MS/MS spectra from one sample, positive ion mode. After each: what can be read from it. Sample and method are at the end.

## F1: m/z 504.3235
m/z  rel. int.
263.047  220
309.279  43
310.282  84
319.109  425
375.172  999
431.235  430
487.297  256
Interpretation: [M+NH4]+ of C29H43O4P; best candidate, uncertain: CC(C)(C)c1cc2c(c(C(C)(C)C)c1)OP(=O)(O)Oc1c(cc(C(C)(C)C)cc1C(C)(C)C)C2. Observed at 6.8 min.
Annotated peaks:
- 263.047: C13H12O4P+
- 319.109: C17H20O4P+
- 375.172: C21H28O4P+
- 431.235: C25H36O4P+
- 487.297: C29H44O4P+
Candidates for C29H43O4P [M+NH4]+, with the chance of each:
- CC(C)(C)c1cc2c(c(C(C)(C)C)c1)OP(=O)(O)Oc1c(cc(C(C)(C)C)cc1C(C)(C)C)C2 0.63
- not listed 0.37

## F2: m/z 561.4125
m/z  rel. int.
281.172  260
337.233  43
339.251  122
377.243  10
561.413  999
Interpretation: Ion C32H58NaO6+, likely [M+Na]+ of C32H58O6; structure open. This ion alone may not settle the call. Observed at 6.7 min.
Annotated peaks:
- 281.172: C14H26NaO4+
- 337.233: C18H34NaO4+
- 339.251: C18H36NaO4+
- 561.413: C32H58NaO6+ (precursor)

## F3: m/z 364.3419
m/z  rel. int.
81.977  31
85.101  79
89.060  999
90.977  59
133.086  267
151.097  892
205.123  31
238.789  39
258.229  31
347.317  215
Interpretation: Tentatively 2-[2-(2-tetradecoxyethoxy)ethoxy]ethanol, CCCCCCCCCCCCCCOCCOCCOCCO or a related isomer (C20H42O4, [M+NH4]+). Likely class: Organooxygen compounds. Observed at 6.5 min.
Annotated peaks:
- 85.101: C6H13+
- 151.097: C6H15O4+
- 347.317: C20H43O4+
Candidates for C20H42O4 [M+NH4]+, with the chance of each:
- 2-[2-(2-tetradecoxyethoxy)ethoxy]ethanol, CCCCCCCCCCCCCCOCCOCCOCCO 0.60
- not listed 0.40

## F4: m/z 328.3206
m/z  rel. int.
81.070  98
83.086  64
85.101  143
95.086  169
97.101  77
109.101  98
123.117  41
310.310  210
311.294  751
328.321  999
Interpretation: Likely NAE 18:0, CCCCCCCCCCCCCCCCCC(=O)NCCO or a close isomer (C20H41NO2, [M+H]+). Observed at 6.5 min.
Annotated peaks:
- 81.070: C6H9+
- 83.086: C6H11+
- 85.101: C6H13+
- 95.086: C7H11+
- 97.101: C7H13+
- 109.101: C8H13+
- 123.117: C9H15+
- 310.310: C20H40NO+
- 311.294: C20H39O2+
- 328.321: C20H42NO2+ (precursor)
Candidates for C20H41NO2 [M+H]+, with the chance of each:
- NAE 18:0, CCCCCCCCCCCCCCCCCC(=O)NCCO 0.82
- not listed 0.18

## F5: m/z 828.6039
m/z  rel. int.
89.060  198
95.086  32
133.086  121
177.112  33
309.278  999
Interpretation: Tentatively CCCCCCCCC=CCCCCCCCC(=O)OCCOCCOCCOCCOCCOCCOCCOCCOCCOCCOCCOCCO or a related isomer (C42H82O14, [M+NH4]+). Observed at 6.6 min.
Annotated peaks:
- 89.060: C4H9O2+
- 133.086: C6H13O3+
- 309.278: C20H37O2+
Candidates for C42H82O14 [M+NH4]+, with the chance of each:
- CCCCCCCCC=CCCCCCCCC(=O)OCCOCCOCCOCCOCCOCCOCCOCCOCCOCCOCCOCCO 0.68
- not listed 0.32

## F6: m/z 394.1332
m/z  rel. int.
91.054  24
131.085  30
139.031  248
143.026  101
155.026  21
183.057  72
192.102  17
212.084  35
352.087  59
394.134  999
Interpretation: Precursor loses C3H6 to 352.087. Low-mass fragments fit 131.085 C10H11+, 91.054 C7H7+. Tentative formulas, best first: C21H26Cl2NO2+ 0.28. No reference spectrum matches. Observed at 6.7 min.

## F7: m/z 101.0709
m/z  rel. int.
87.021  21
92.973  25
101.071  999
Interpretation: The ion is C4H9N2O+. This scan alone may not settle the call. Observed at 6.6 min.

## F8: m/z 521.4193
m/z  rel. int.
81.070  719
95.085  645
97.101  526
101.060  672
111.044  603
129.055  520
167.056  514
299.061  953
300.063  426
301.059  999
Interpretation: Low-mass fragments fit 129.055 C6H9O3+, 111.044 C6H7O2+, 101.060 C5H9O2+, 97.101 C7H13+, 95.085 C7H11+, 81.070 C6H9+. Formula: undetermined. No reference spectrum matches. Observed at 6.7 min.

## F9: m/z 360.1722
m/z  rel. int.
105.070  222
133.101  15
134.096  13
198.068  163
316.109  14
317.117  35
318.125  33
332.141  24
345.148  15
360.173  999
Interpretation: Precursor loses C2H4 to 332.141, C3H6 to 318.125. Tentative formulas, best first: C20H27NO3P+ 0.54; C21H27ClNO2+ 0.39. The first would be C20H26NO3P as [M+H]+. Assuming C20H27NO3P+: peaks explained: 332.141 C18H23NO3P+, 318.125 C17H21NO3P+, 316.109 C17H19NO3P+, 134.096 C9H12N+, 133.101 C10H13+, 105.070 C8H9+. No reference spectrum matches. Observed at 6.5 min.

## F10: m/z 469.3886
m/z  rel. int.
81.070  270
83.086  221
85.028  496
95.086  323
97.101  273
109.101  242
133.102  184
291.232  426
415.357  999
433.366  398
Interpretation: Best ion formula, uncertain: C28H53O5+. This scan alone may not settle the call. Observed at 6.7 min.
Annotated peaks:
- 81.070: C6H9+
- 83.086: C6H11+
- 85.028: C4H5O2+
- 95.086: C7H11+
- 97.101: C7H13+
- 109.101: C8H13+
- 133.102: C10H13+
- 415.357: C28H47O2+
- 433.366: C28H49O3+

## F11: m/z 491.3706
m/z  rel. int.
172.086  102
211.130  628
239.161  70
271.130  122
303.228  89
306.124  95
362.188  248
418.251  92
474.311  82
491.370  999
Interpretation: Best ion formula, uncertain: C28H52NaO5+. This scan alone may not settle the call. Observed at 6.8 min.
Annotated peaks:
- 211.130: C10H20NaO3+
- 239.161: C12H24NaO3+
- 303.228: C18H32NaO2+
- 491.370: C28H52NaO5+ (precursor)

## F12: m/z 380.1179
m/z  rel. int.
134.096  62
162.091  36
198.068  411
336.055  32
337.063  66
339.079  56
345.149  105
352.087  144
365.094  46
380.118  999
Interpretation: Precursor loses C2H4 to 352.087. Low-mass fragments fit 134.096 C9H12N+. Tentative formulas, best first: C20H24Cl2NO2+ 0.45. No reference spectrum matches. Observed at 6.5 min.

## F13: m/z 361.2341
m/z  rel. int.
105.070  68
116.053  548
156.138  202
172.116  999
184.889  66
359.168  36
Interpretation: Best ion formula, uncertain: C18H37N2OS2+. Observed at 6.6 min.
Annotated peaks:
- 105.070: C8H9+
- 116.053: C5H10NS+
- 156.138: C9H18NO+
- 172.116: C9H18NS+
Candidates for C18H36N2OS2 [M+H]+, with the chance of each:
- CCCCN(CCCC)C(=S)OC(=S)N(CCCC)CCCC (in silico) 0.14
- not listed 0.86

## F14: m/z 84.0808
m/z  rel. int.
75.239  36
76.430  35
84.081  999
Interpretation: The ion is C5H10N+. This scan alone may not settle the call. Observed at 6.5 min.

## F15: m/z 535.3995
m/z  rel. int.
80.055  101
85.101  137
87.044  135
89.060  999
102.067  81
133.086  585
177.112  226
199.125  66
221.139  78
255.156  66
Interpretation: Best ion formula, uncertain: C30H56NaO6+. This scan alone may not settle the call. Observed at 6.7 min.
Annotated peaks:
- 85.101: C6H13+
- 87.044: C4H7O2+
- 255.156: C12H24NaO4+

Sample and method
Organism or sample type: Homo sapiens
Instrument: Q Exactive
Study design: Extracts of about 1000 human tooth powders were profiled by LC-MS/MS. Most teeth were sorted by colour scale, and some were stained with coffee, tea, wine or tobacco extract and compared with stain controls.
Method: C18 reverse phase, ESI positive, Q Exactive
Clinical group: no disease reported
Extract: methanol-water (1:1)
Material: tooth powder
Project: phase2 1000 teeth
